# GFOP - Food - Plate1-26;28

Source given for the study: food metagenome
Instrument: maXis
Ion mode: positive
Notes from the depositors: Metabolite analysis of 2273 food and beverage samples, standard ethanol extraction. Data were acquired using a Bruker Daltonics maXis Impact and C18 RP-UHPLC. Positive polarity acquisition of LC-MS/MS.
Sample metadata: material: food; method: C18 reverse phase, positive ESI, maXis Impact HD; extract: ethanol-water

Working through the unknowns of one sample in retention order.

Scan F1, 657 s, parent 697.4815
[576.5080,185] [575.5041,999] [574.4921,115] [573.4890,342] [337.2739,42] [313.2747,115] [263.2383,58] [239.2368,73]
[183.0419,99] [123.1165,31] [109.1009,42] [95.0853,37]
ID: Likely formula C39H69O8P ([M+H]+, ion C39H70O8P+). This scan alone may not settle the call.
Peak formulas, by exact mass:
109.1009 C8H13+
239.2368 C16H31O+
263.2383 C18H31O+
313.2747 C19H37O3+
337.2739 C21H37O3+
573.4890 C37H65O4+
575.5041 C37H67O4+

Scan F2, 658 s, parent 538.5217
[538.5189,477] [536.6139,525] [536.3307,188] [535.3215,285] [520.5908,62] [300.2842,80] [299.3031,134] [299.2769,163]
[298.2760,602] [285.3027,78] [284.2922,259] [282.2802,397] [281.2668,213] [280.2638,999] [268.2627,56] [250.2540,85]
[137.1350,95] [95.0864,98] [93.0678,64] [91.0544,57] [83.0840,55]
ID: A weak lead: Cer 34:1;O2, C34H67NO3, [M+H]+. This scan alone may not settle the call.
Peak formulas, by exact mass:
91.0544 C7H7+
95.0864 C7H11+
250.2540 C17H32N+
268.2627 C17H34NO+
280.2638 C18H34NO+
282.2802 C18H36NO+
298.2760 C18H36NO2+
538.5189 precursor

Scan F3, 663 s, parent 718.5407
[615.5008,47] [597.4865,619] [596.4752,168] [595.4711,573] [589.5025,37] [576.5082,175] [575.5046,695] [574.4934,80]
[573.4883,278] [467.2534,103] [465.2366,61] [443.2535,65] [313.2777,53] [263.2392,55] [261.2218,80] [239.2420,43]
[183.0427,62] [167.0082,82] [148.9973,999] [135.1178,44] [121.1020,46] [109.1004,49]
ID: Tentative composition C39H77NO8P+. This scan alone may not settle the call.
Peak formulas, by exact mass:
109.1004 C8H13+
121.1020 C9H13+
135.1178 C10H15+
261.2218 C18H29O+
573.4883 C37H65O4+
575.5046 C37H67O4+
595.4711 C32H68O7P+
597.4865 C32H70O7P+
615.5008 C39H67O5+

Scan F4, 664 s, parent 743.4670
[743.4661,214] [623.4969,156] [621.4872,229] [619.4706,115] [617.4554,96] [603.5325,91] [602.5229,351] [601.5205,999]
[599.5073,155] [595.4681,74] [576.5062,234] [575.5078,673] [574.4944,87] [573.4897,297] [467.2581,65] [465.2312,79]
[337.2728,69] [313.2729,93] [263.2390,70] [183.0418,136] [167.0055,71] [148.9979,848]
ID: Likely formula C41H69O8P ([M+Na]+, ion C41H69NaO8P+).
Candidates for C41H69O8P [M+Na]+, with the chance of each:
CCC=CCC=CCC=CCCCCCCCC(=O)OCC(COP(=O)(O)OCC)OC(=O)CCCCCCCC=CCC=CCC=CCC 0.18
CCC=CCC=CCC=CCCCCCCCCCC(=O)OC(COC(=O)CCCCCC=CCC=CCC=CCC)COP(=O)(O)OCC 0.15
not listed 0.67
Peak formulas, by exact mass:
148.9979 C2H7NaO4P+
313.2729 C19H37O3+
573.4897 C37H65O4+
599.5073 C39H67O4+
601.5205 C39H69O4+
619.4706 C39H64NaO4+
621.4872 C39H66NaO4+
623.4969 C39H68NaO4+
743.4661 precursor

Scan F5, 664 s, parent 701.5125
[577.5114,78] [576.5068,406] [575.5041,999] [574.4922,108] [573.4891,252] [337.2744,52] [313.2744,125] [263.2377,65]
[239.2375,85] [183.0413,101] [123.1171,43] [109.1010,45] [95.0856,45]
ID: Tentatively 1-palmitoyl-2-linoleoyl-glycero-3-phosphoethanol, CCCCCC=CCC=CCCCCCCCC(=O)OC(COC(=O)CCCCCCCCCCCCCCC)COP(=O)(O)OCC or a related isomer (C39H73O8P, [M+H]+).
Candidates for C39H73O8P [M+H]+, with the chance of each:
1-palmitoyl-2-linoleoyl-glycero-3-phosphoethanol, CCCCCC=CCC=CCCCCCCCC(=O)OC(COC(=O)CCCCCCCCCCCCCCC)COP(=O)(O)OCC 0.56
CCCCCC=CCC=CCCCCCCCC(=O)OCC(COP(=O)(O)OCC)OC(=O)CCCCCCCCCCCCCCC 0.13
CCCCCC=CCC=CCCCCCCCC(=O)OC(COC(=O)C(C)CCCCCCCCCCCCC)COP(=O)(O)OCC 0.03
not listed 0.28
Peak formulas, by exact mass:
95.0856 C7H11+
109.1010 C8H13+
123.1171 C9H15+
239.2375 C16H31O+
263.2377 C18H31O+
313.2744 C19H37O3+
337.2744 C21H37O3+
573.4891 C37H65O4+
575.5041 C37H67O4+

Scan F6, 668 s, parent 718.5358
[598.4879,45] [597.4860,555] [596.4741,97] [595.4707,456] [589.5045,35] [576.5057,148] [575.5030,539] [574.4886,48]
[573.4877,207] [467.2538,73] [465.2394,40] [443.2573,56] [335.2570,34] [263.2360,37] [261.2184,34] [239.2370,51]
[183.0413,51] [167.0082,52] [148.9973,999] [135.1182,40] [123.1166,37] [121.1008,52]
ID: Composition C39H77NO8P+; not identified further.
Peak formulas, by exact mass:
121.1008 C9H13+
239.2370 C16H31O+
573.4877 C37H65O4+
575.5030 C37H67O4+
595.4707 C32H68O7P+
597.4860 C32H70O7P+

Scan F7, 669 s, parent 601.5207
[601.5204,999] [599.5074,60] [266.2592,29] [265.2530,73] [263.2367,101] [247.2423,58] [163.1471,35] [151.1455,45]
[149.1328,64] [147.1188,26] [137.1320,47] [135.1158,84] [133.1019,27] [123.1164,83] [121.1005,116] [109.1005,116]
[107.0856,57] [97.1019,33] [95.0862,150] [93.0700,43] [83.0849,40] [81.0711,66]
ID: Likely formula C39H70O5 ([M+H-H2O]+, ion C39H69O4+).
Peak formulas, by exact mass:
83.0849 C6H11+
93.0700 C7H9+
95.0862 C7H11+
97.1019 C7H13+
107.0856 C8H11+
109.1005 C8H13+
121.1005 C9H13+
123.1164 C9H15+
133.1019 C10H13+
135.1158 C10H15+
137.1320 C10H17+
149.1328 C11H17+
163.1471 C12H19+
247.2423 C18H31+
263.2367 C18H31O+
265.2530 C18H33O+
601.5204 precursor

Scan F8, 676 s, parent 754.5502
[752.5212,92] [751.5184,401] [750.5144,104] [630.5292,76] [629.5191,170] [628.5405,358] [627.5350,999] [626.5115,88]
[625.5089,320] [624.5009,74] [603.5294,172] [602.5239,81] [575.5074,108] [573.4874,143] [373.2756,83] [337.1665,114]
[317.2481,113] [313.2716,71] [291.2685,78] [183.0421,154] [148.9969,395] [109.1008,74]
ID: Neutral losses: C5H7NO3 to 625.5089. Fragments with one fitting formula: 109.1008 C8H13+. No formula scored well. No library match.
